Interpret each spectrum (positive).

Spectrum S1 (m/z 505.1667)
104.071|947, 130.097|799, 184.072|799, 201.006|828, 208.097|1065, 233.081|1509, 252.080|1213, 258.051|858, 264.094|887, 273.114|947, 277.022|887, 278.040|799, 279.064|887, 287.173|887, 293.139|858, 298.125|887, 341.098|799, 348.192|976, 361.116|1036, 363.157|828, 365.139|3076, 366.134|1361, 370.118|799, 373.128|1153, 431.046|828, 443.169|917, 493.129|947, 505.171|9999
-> By mass alone: 130.097 C5H12N3O+, 104.071 C4H10NO2+. It comes off at 141 s.

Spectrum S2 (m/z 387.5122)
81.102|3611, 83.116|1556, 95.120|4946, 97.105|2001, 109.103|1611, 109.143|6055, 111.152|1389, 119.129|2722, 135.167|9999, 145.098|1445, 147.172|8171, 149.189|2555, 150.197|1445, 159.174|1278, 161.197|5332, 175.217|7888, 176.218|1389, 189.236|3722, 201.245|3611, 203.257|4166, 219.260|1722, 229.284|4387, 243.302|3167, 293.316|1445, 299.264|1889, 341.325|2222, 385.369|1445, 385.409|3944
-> By mass alone: 145.098 C6H13N2O2+, 119.129 C4H15N4+. It comes off at 576 s.

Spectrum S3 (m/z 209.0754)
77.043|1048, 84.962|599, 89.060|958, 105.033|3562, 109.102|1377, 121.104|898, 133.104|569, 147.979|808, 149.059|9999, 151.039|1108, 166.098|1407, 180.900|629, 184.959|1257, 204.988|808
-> By mass alone: 109.102 C8H13+. It comes off at 761 s.

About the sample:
Source: Homo sapiens
Instrument: maXis
Study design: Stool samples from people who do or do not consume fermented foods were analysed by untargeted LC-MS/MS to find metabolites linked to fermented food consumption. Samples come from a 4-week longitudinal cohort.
Run details: material: feces
Dataset: Danone fermentation study
